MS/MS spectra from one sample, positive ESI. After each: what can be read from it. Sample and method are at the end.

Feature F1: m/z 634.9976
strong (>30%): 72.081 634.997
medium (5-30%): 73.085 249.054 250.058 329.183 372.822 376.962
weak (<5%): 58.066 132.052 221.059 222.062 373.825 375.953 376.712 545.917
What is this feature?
Formula: undetermined. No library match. RT = 6.1 min

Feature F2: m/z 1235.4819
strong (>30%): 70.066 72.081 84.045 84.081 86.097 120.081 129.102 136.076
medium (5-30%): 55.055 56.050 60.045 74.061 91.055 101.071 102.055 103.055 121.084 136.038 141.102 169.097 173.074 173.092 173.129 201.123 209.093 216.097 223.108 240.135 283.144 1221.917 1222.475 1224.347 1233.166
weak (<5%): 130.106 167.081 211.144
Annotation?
Formula: undetermined. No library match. RT = 7.1 min

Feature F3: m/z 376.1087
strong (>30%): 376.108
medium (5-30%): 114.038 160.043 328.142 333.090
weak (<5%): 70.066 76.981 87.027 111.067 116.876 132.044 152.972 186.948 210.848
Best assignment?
Formula: undetermined. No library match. RT = 6.0 min

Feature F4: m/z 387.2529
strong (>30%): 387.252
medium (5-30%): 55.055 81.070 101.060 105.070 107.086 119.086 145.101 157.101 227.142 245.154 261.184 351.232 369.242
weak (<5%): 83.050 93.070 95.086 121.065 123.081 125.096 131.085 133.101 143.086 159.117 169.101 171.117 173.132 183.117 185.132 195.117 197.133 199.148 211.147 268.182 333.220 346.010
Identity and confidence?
Ion formula C24H35O4+; adduct and structure open. RT = 7.5 min.
Assigned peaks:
55.055 = C4H7+
81.070 = C6H9+
83.050 = C5H7O+
93.070 = C7H9+
95.086 = C7H11+
101.060 = C5H9O2+
105.070 = C8H9+
107.086 = C8H11+
119.086 = C9H11+
121.065 = C8H9O+
123.081 = C8H11O+
125.096 = C8H13O+
131.085 = C10H11+
133.101 = C10H13+
143.086 = C11H11+
145.101 = C11H13+
157.101 = C12H13+
159.117 = C12H15+
169.101 = C13H13+
171.117 = C13H15+
173.132 = C13H17+
183.117 = C14H15+
185.132 = C14H17+
195.117 = C15H15+
197.133 = C15H17+
245.154 = C16H21O2+
351.232 = C24H31O2+
387.252 = C24H35O4+ precursor
Chance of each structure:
12alpha-hydroxy-3-oxochola-4,6-dien-24-oate, CC(CCC(=O)O)C1CCC2C3C=CC4=CC(=O)CCC4(C)C3CC(O)C12C as [M+H]+ (6%)
7alpha,12alpha-dihydroxy-3-oxochol-4-en-24-oate, CC(CCC(=O)O)C1CCC2C3C(O)CC4=CC(=O)CCC4(C)C3CC(O)C12C as [M+H-H2O]+ (5%)
Monoketocholic acid, CC(CCC(=O)O)C1CCC2C3C(O)CC4CC(O)CC(=O)C4(C)C3CC(O)C12C as [M+H-2H2O]+ (3%)
not listed (86%)

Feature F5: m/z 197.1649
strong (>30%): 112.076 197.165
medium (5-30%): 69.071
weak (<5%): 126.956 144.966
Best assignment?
Likely di(piperidin-1-yl)methanone, O=C(N1CCCCC1)N1CCCCC1 (C11H20N2O, [M+H]+). A better scan would help confirm this. RT = 7.5 min.
Assigned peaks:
69.071 = C5H9+
112.076 = C6H10NO+ from *C(=O)N1CCCCC1
197.165 = C11H21N2O+ precursor
Chance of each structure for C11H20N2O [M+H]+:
di(piperidin-1-yl)methanone, O=C(N1CCCCC1)N1CCCCC1 (70%)
not listed (30%)

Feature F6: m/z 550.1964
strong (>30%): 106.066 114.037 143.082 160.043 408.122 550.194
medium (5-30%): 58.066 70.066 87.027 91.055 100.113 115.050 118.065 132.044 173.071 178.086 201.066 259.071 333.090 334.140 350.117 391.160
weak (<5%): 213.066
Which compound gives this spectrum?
Formula: undetermined. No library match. RT = 6.0 min

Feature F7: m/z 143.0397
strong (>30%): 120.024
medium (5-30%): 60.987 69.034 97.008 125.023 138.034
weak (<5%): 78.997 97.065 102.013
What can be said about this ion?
Formula: undetermined. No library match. RT = 7.3 min

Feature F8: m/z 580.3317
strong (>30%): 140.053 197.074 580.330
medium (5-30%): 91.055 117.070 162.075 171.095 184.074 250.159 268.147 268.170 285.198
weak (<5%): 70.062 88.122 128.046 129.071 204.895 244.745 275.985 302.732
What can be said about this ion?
Formula: undetermined. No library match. RT = 6.4 min

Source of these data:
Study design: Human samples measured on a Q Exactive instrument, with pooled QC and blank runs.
Sample metadata: run type: pooled QC; method: Q Exactive
Title: data grenoble-08-06-2020-blabla
